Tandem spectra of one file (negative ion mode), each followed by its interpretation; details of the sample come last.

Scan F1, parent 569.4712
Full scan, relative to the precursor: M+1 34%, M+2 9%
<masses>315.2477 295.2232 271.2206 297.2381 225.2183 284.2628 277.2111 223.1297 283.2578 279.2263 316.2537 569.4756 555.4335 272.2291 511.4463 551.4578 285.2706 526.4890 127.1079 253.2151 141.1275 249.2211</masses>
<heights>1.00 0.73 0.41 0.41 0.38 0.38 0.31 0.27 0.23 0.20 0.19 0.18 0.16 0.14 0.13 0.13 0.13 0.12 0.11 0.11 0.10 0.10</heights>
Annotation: Precursor loses H2O to 551.4578. It comes off at 10.6 min. Energy setting: 43.

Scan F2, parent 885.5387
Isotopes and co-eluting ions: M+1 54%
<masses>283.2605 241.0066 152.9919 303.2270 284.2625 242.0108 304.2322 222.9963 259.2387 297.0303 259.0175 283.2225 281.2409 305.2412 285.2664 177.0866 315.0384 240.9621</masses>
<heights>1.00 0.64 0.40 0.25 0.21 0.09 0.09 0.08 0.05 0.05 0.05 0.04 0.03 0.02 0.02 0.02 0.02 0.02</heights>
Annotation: Lipid PI 38:4 (C47H83O13P, [M-H]-); chains and positions are not fixed. It comes off at 11.3 min. Energy setting: 68.

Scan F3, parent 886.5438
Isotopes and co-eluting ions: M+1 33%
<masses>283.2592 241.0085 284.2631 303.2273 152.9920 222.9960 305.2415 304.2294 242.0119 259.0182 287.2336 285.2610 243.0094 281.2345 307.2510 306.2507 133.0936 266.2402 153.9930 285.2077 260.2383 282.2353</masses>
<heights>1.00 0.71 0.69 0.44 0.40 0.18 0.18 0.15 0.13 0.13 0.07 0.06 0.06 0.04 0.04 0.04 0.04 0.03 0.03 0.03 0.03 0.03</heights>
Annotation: The ion is C47H82O13P-. What was isolated is the M+1 isotope of that ion. It comes off at 11.2 min. Energy setting: 68.

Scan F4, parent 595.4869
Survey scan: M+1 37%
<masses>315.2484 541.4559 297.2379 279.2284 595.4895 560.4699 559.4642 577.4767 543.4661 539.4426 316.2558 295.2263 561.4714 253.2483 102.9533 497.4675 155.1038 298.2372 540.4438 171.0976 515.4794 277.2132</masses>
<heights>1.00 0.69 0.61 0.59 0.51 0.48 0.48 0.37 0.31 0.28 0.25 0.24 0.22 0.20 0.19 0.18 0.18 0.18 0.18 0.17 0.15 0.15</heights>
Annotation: Possibly a dimer of the ion at 297.2379. Precursor loses H2O to 577.4767, 2 H2O to 559.4642, 3 H2O to 541.4559. It comes off at 10.8 min. Energy setting: 45.

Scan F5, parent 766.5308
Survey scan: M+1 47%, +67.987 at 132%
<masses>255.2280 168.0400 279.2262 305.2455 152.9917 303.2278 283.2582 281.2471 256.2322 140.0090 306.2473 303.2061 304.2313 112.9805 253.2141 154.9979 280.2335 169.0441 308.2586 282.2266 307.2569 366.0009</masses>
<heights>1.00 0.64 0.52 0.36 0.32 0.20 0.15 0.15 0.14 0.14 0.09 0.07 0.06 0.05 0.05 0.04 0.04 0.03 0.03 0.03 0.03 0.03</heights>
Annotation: The ion is C43H77NO8P-. It comes off at 11.4 min. Energy setting: 59.

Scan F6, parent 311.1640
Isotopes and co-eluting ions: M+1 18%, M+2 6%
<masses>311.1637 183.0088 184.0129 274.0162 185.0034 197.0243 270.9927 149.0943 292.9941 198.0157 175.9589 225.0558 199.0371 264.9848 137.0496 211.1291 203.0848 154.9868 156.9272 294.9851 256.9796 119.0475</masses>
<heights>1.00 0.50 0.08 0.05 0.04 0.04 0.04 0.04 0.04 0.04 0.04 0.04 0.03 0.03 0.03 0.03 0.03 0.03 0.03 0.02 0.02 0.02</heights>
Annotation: Ion formula probably C20H23O3-. This scan alone may not settle the call. It comes off at 10.5 min. Energy setting: 22.

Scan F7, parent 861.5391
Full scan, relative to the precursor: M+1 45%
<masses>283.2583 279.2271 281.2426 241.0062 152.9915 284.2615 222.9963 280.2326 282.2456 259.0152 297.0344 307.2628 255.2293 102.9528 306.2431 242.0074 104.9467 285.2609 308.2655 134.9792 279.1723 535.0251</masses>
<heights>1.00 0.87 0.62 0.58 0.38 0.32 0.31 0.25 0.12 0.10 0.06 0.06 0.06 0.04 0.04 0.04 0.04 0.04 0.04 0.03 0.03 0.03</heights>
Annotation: The ion is C45H82O13P-. This scan alone may not settle the call. It comes off at 11.2 min. Energy setting: 66.

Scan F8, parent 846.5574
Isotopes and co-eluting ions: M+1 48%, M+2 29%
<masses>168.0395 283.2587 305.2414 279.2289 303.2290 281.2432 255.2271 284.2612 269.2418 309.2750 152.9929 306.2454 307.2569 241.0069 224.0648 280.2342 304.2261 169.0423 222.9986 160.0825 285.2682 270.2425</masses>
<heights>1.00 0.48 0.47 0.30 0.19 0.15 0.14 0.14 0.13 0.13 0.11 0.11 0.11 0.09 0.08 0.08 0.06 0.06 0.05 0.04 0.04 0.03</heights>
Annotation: Ion formula probably C48H81NO9P-. It comes off at 11.4 min. Energy setting: 65.

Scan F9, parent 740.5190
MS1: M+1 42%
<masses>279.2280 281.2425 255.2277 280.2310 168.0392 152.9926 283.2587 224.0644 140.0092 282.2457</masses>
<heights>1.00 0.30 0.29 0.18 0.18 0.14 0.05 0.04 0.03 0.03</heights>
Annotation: Ion formula probably C41H75NO8P-. This spectrum alone may not be enough to confirm it. Much of the strong signal is not assigned to this ion. It comes off at 11.3 min. Energy setting: 57.

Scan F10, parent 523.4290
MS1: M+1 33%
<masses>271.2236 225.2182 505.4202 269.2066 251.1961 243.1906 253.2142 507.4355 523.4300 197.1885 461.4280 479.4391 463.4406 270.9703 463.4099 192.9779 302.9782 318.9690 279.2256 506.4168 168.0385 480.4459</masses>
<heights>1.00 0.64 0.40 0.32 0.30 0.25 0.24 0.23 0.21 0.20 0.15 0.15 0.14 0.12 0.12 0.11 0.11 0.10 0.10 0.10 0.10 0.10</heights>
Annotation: Precursor loses CO2 to 479.4391, C2H4O2 to 463.4099. It comes off at 10.5 min. Energy setting: 39.

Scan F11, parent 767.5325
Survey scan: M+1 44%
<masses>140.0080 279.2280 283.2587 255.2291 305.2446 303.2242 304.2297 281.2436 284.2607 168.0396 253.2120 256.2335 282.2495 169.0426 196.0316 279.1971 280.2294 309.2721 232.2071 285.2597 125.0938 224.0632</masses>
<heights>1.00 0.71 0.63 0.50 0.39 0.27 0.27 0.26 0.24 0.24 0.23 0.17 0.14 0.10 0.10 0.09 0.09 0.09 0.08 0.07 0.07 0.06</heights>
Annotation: Ion formula probably C43H77NO8P-. What was isolated is the M+1 isotope of that ion. It comes off at 11.1 min. Energy setting: 59.

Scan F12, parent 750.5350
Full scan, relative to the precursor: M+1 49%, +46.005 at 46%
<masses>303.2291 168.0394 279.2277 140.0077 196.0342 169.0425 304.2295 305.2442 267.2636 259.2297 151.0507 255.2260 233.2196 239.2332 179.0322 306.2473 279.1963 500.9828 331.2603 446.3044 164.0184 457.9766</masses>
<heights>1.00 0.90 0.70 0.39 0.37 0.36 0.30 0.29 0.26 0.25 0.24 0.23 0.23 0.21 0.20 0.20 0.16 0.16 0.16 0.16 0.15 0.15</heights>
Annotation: Ion formula probably C43H77NO7P-. This scan alone may not settle the call. It comes off at 11.2 min. Energy setting: 58.

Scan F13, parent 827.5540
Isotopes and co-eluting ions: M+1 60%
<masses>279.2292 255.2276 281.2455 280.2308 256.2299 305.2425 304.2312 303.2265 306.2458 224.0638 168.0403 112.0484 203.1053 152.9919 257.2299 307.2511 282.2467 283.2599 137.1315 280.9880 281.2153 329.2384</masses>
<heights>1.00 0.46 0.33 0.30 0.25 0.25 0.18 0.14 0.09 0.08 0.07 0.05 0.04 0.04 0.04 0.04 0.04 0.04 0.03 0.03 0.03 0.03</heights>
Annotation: Likely the lipid PC 36:4 (C44H80NO8P, [M+HCOO]-). What was isolated is the M+1 isotope of that ion. (p = 0.89). It comes off at 11.0 min. Energy setting: 64.

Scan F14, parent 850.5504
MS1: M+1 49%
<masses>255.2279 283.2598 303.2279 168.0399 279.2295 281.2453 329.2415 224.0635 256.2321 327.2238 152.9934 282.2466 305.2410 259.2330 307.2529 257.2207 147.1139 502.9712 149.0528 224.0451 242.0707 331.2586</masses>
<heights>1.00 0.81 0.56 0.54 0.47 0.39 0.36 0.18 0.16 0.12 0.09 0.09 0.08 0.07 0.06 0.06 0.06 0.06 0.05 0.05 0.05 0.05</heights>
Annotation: Ion formula probably C47H81NO10P-. Much of the strong signal is not assigned to this ion. It comes off at 11.4 min. Energy setting: 66.

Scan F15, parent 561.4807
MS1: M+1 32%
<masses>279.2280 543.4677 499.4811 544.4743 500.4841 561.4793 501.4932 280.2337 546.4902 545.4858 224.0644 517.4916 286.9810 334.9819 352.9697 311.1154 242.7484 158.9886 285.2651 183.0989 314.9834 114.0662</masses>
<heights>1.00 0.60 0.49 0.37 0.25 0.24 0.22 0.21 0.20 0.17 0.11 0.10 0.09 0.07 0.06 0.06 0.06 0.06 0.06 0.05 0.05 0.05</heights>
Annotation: Tentative formulas, best first: C31H65N2O6- 0.61. The first would be C31H66N2O6 as [M-H]-. Assuming C31H65N2O6-: fragments: 543.4677 C31H63N2O5-, 517.4916 C30H65N2O4-, 499.4811 C30H63N2O3-, 279.2280 C13H31N2O4-. Precursor loses H2O to 543.4677, CO2 to 517.4916. It comes off at 10.9 min. Energy setting: 42.

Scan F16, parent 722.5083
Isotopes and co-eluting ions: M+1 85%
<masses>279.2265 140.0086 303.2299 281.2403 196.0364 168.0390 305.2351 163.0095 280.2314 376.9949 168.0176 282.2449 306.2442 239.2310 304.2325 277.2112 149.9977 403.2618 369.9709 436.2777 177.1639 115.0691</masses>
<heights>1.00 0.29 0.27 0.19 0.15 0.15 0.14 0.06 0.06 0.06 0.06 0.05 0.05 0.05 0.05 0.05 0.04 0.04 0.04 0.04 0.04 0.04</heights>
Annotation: Ion formula probably C41H73NO7P-. This scan alone may not settle the call. It comes off at 11.1 min. Energy setting: 55.

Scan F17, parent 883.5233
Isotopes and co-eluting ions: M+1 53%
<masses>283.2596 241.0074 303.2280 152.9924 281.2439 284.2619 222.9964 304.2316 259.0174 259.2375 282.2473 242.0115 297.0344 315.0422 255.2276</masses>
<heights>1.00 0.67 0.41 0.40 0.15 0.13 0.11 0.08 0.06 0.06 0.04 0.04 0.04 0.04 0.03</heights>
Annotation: The ion is C45H81NaO13P-. Class: Glycerophospholipids. This ion alone may not settle the call. (p = 0.92). It comes off at 11.2 min. Energy setting: 68.
Assigned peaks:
- 152.9924 CH7NaO5P-
- 222.9964 C4H9NaO7P-
- 241.0074 C4H11NaO8P-
- 281.2439 C16H34NaO2-
- 303.2280 C18H32NaO2-

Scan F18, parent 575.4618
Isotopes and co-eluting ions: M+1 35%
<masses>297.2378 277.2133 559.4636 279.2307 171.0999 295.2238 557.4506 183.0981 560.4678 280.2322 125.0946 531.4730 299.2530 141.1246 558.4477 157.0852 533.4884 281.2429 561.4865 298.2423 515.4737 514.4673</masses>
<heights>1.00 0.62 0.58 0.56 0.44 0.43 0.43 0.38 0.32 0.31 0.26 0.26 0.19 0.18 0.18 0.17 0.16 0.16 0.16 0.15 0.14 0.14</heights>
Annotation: The ion is C36H63O5-. This scan alone may not settle the call. Much of the strong signal is not assigned to this ion. It comes off at 10.6 min. Energy setting: 44.

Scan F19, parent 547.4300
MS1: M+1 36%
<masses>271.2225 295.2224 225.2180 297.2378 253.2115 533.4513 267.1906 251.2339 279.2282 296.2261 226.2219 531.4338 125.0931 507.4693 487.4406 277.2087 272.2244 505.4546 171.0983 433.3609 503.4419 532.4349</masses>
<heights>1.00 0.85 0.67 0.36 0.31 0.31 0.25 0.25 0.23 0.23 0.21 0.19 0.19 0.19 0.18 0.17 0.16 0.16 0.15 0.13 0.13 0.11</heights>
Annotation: Precursor loses CO2 to 503.4419. It comes off at 10.6 min. Energy setting: 41.

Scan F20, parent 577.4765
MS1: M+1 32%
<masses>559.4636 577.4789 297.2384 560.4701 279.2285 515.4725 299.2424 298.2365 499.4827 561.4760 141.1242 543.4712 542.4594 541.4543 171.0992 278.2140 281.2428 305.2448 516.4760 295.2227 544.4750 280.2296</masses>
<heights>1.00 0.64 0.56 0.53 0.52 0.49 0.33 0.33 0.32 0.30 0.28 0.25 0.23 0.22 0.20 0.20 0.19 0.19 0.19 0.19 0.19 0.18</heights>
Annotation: Ion formula probably C36H65O5-. This scan alone may not settle the call. Much of the strong signal is not assigned to this ion. It comes off at 10.5 min. Energy setting: 44.

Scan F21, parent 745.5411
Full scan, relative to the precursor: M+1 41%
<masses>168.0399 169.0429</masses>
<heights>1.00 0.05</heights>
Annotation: Ion formula probably C40H78N2O8P-. This ion alone may not settle the call. It comes off at 10.8 min. Energy setting: 57.

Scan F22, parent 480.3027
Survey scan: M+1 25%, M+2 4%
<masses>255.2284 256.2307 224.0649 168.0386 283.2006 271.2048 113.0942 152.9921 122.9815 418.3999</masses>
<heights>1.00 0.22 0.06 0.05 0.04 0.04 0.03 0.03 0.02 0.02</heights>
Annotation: Ion formula probably C23H47NO7P-. Much of the strong signal is not assigned to this ion. It comes off at 10.6 min. Energy setting: 36.

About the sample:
Source: Homo sapiens
Acquired on: Agilent 6550 QTOF
Preparation in this study: Chloroform-methanol (2:1) extraction split into aqueous and organic fractions, reconstituted in methanol-water with reserpine internal standard; HILIC and RPLC on Agilent 6550 Q-TOF, positive and negative ionization.
Method: RPLC negative mode
Material: follicular fluid
Clinical group: unexplained infertility
Sample: fertility status: UI; sample source: Follicular fluid
Title: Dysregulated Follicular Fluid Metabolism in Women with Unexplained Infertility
